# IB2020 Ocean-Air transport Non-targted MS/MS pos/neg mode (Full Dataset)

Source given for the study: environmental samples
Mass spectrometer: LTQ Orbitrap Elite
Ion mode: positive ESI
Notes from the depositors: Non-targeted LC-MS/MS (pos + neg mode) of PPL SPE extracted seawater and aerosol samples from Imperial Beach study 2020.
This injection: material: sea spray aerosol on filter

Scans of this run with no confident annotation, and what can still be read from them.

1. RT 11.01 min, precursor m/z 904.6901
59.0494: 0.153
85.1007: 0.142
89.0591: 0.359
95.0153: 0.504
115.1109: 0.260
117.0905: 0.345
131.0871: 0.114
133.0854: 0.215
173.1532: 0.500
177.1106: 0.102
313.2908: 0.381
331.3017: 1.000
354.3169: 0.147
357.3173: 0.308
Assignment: By mass alone: 173.1532 C10H21O2+, 133.0854 C6H13O3+, 117.0905 C6H13O2+, 115.1109 C7H15O+, 89.0591 C4H9O2+, 85.1007 C6H13+, 59.0494 C3H7O+. Possible markers: 133.0854 (polyethylene glycol unit), 89.0591 (polyethylene glycol unit). Formula: undetermined. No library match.

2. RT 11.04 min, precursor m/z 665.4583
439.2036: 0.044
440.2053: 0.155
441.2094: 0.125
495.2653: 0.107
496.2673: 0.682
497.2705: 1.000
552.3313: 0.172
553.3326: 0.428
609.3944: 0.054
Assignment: Best ion formula, uncertain: C42H64O4P+. The selected precursor is its M+2 isotope peak.

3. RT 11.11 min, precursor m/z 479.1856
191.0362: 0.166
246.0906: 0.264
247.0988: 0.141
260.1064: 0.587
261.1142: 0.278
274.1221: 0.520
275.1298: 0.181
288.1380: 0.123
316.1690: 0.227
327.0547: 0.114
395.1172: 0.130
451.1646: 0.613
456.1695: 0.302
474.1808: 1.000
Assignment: Formula: undetermined. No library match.

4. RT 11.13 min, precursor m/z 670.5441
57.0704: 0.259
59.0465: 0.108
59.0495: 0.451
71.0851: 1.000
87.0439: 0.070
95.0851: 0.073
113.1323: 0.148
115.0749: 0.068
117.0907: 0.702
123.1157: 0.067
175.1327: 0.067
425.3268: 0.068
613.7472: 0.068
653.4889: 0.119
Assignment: Likely formula C35H72O10 ([M+NH4]+, ion C35H76NO10+). Class: Organooxygen compounds. This scan alone may not settle the call.
Candidates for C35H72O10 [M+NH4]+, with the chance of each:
  11% CCCCCCCCOCC(C)OCC(C)OCC(C)OCC(C)OCC(C)OCC(C)OCC(C)OCC(C)OCC(C)O (in silico)
  89% not listed
Peak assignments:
  57.0704 = C4H9+
  59.0495 = C3H7O+
  71.0851 = C5H11+
  87.0439 = C4H7O2+
  95.0851 = C7H11+
  113.1323 = C8H17+
  115.0749 = C6H11O2+
  117.0907 = C6H13O2+
  123.1157 = C9H15+
  175.1327 = C9H19O3+

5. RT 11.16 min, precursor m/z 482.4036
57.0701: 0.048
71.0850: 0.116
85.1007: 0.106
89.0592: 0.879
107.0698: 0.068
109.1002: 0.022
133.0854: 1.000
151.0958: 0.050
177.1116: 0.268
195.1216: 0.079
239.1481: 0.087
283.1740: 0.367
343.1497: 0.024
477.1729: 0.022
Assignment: Likely formula C25H52O7 ([M+NH4]+, ion C25H56NO7+). Class: Organooxygen compounds.
Candidates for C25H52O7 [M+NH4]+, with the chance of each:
  27% CCCCCCCCCCCCCOCCOCCOCCOCCOCCOCCO
  8% CCCCCCCCCCCC(C)OCCOCCOCCOCCOCCOCCO (in silico)
  65% not listed
Peak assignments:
  57.0701 = C4H9+
  71.0850 = C5H11+
  85.1007 = C6H13+
  107.0698 = C4H11O3+
  151.0958 = C6H15O4+
  195.1216 = C8H19O5+
  239.1481 = C10H23O6+
  283.1740 = C12H27O7+

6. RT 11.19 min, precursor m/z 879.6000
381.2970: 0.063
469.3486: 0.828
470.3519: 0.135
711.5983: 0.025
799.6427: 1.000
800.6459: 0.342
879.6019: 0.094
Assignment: Best ion formula, uncertain: C44H88NaO15+. Another ion of the same compound would help confirm this. Much of the strong signal is not assigned to this ion.

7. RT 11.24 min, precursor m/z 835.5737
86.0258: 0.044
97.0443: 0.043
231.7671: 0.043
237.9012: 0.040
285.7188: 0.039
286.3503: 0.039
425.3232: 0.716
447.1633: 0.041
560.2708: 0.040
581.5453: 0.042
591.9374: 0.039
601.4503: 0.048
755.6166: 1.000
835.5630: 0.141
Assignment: Best ion formula, uncertain: C42H84NaO14+. Another ion of the same compound would help confirm this. Much of the strong signal is not assigned to this ion.

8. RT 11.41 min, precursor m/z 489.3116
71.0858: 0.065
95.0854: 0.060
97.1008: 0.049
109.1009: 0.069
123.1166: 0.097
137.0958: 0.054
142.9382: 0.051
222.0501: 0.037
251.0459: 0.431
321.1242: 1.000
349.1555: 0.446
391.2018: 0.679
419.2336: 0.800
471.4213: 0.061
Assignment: Likely formula C29H45O4P ([M+H]+, ion C29H46O4P+). Class: Organic phosphoric acids and derivatives. This scan alone may not settle the call.
Peak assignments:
  71.0858 = C5H11+
  95.0854 = C7H11+
  97.1008 = C7H13+
  109.1009 = C8H13+
  123.1166 = C9H15+
  137.0958 = C9H13O+
  251.0459 = C12H12O4P+
  321.1242 = C17H22O4P+
  349.1555 = C19H26O4P+
  391.2018 = C22H32O4P+ (C7H14 lost)
  419.2336 = C24H36O4P+ (C5H10 lost)

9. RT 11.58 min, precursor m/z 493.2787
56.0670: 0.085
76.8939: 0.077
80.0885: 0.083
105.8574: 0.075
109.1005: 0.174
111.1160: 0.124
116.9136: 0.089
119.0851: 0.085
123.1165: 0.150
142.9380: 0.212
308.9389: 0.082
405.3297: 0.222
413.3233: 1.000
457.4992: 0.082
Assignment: Best ion formula, uncertain: C27H41O8+. This scan alone may not settle the call.

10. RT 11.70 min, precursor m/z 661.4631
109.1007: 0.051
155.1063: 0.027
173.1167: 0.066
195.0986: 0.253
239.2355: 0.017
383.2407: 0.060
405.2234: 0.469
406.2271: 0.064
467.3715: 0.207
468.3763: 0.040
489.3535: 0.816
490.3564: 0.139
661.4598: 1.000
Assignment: Best ion formula, uncertain: C37H66NaO8+.
Peak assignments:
  109.1007 = C8H13+
  173.1167 = C9H17O3+
  195.0986 = C9H16NaO3+
  383.2407 = C21H35O6+
  405.2234 = C21H34NaO6+
  467.3715 = C28H51O5+
  489.3535 = C28H50NaO5+
  661.4598 = C37H66NaO8+ precursor

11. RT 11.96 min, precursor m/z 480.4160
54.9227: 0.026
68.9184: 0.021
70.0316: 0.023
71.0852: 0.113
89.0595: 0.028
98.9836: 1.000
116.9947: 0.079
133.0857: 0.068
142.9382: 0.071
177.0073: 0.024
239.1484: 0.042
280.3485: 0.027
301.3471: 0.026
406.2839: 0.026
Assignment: By mass alone: 133.0857 C6H13O3+, 71.0852 C5H11+. Formula: undetermined. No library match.

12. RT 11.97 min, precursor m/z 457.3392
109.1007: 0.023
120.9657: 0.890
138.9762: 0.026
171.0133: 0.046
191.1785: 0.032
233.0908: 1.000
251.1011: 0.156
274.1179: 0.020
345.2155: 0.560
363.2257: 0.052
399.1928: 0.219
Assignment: Likely Tris(2-ethylhexyl)phosphate, CCCCC(CC)COP(=O)(OCC(CC)CCCC)OCC(CC)CCCC (C24H51O4P, [M+Na]+).
Candidates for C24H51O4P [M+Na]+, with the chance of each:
  84% Tris(2-ethylhexyl)phosphate, CCCCC(CC)COP(=O)(OCC(CC)CCCC)OCC(CC)CCCC
  5% trioctyl phosphate, CCCCCCCCOP(=O)(OCCCCCCCC)OCCCCCCCC
  11% not listed
Peak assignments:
  233.0908 = C8H19NaO4P+
  345.2155 = C16H35NaO4P+

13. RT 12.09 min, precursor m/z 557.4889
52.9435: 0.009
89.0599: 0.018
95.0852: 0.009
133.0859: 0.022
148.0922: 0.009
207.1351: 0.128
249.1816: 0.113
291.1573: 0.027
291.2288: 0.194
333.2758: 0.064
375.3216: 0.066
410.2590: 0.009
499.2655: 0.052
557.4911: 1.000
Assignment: By mass alone: 133.0859 C6H13O3+, 89.0599 C4H9O2+. Ranked ion formulas (unconfirmed): C35H66NaO3+ (61% of fragment height). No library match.

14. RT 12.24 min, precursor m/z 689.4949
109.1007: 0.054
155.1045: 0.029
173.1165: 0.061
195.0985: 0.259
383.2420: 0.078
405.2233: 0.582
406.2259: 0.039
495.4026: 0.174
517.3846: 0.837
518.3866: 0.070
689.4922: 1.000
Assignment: Best ion formula, uncertain: C39H70NaO8+.
Peak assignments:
  109.1007 = C8H13+
  173.1165 = C9H17O3+
  195.0985 = C9H16NaO3+
  383.2420 = C21H35O6+
  405.2233 = C21H34NaO6+
  495.4026 = C30H55O5+
  517.3846 = C30H54NaO5+
  689.4922 = C39H70NaO8+ precursor

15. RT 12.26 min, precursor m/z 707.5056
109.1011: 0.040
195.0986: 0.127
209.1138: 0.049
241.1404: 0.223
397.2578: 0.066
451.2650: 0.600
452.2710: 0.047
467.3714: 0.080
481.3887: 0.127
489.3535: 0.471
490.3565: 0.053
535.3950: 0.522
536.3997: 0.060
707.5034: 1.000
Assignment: Likely formula C39H72O9 ([M+Na]+, ion C39H72NaO9+). Class: Glycerolipids.
Peak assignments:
  109.1011 = C8H13+
  195.0986 = C9H16NaO3+
  209.1138 = C10H18NaO3+
  241.1404 = C11H22NaO4+
  397.2578 = C22H37O6+
  451.2650 = C23H40NaO7+
  467.3714 = C28H51O5+
  489.3535 = C28H50NaO5+
  535.3950 = C30H56NaO6+
  707.5034 = C39H72NaO9+ precursor

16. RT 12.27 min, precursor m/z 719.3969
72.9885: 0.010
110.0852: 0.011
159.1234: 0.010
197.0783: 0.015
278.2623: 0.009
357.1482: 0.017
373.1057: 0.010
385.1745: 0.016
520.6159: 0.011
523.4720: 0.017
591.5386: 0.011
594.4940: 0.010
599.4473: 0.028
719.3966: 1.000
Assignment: Best ion formula, uncertain: C37H60NaO12+. This scan alone may not settle the call.

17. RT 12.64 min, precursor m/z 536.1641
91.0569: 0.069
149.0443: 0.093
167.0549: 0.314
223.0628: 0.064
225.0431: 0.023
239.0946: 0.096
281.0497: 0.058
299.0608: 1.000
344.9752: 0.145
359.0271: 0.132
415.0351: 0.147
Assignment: Likely siloxane background ion.

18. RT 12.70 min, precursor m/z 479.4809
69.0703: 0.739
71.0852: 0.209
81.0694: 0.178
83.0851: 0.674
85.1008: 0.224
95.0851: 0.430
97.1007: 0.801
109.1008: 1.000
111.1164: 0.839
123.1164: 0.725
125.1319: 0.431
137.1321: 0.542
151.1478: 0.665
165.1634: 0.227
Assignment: Tentatively the lipid FA 32:1 (C32H62O2, [M+H]+).
Peak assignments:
  69.0703 = C5H9+
  71.0852 = C5H11+
  81.0694 = C6H9+
  83.0851 = C6H11+
  85.1008 = C6H13+
  95.0851 = C7H11+
  97.1007 = C7H13+
  109.1008 = C8H13+
  111.1164 = C8H15+
  123.1164 = C9H15+
  125.1319 = C9H17+
  137.1321 = C10H17+
  151.1478 = C11H19+
  165.1634 = C12H21+

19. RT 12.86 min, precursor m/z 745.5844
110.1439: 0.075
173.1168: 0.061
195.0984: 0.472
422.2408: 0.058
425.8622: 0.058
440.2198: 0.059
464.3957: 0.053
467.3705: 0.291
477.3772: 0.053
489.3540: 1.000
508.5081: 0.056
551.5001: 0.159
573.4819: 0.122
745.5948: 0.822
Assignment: By mass alone: 173.1168 C9H17O3+. Formula: undetermined. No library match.

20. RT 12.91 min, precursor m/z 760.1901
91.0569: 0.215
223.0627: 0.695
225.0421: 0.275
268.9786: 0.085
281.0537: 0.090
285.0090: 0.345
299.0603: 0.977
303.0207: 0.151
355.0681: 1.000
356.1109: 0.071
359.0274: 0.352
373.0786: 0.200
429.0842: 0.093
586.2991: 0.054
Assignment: Likely siloxane background ion.

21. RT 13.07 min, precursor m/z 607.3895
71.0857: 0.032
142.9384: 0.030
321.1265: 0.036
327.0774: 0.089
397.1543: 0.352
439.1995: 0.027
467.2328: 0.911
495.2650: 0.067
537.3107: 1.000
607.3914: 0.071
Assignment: Likely formula C38H55O4P ([M+H]+, ion C38H56O4P+).
Candidates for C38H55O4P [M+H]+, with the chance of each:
  10% CCC(C)(C)c1ccc(OP(=O)(Oc2ccccc2)Oc2ccc(C(C)(C)CC)cc2C(C)(C)CC)c(C(C)(C)CC)c1 (in silico)
  6% CCC(C)(C)c1ccc(OP(=O)(Oc2ccc(C(C)(C)CC)cc2)Oc2ccc(C(C)(C)CC)cc2C(C)(C)CC)cc1 (in silico)
  84% not listed
Peak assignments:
  327.0774 = C18H16O4P+
  397.1543 = C23H26O4P+
  467.2328 = C28H36O4P+
  495.2650 = C30H40O4P+
  537.3107 = C33H46O4P+ (C5H10 lost)
  607.3914 = C38H56O4P+ precursor

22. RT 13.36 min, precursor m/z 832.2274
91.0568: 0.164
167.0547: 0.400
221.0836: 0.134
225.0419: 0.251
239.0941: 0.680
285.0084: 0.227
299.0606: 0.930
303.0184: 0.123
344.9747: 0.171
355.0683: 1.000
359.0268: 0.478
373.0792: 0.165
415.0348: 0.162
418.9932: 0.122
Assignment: Likely siloxane background ion.

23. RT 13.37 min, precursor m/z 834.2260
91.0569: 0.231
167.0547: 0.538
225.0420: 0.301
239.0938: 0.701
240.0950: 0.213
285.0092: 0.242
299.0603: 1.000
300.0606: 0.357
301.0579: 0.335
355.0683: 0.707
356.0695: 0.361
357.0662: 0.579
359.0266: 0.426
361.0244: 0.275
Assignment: Likely siloxane background ion.

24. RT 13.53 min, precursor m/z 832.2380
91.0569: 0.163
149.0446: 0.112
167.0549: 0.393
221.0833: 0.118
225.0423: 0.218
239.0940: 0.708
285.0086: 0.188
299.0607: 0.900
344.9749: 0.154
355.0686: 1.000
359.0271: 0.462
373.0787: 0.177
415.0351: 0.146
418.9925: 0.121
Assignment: Likely siloxane background ion.

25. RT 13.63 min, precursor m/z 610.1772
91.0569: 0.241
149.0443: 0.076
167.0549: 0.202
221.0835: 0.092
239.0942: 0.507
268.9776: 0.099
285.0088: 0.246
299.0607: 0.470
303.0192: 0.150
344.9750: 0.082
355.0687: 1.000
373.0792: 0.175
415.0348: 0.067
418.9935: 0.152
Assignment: Likely siloxane background ion.

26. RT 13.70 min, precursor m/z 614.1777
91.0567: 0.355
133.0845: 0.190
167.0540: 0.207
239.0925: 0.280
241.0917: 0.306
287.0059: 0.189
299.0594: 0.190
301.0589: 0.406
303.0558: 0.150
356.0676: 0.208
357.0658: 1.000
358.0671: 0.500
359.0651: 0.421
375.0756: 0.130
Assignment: Formula: undetermined. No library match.

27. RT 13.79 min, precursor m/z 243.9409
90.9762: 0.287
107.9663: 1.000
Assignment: Likely inorganic or metal-containing ion.

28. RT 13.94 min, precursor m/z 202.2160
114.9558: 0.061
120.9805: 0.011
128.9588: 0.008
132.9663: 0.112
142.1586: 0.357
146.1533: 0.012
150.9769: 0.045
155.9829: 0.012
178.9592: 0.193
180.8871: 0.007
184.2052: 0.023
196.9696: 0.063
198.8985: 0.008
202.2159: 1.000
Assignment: Likely formula C12H27NO ([M+H]+, ion C12H28NO+).

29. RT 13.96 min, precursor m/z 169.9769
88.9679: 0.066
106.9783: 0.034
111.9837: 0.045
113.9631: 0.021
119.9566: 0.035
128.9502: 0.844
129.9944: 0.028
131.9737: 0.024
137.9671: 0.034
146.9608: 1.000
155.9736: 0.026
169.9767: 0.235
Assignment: Likely inorganic or metal-containing ion.
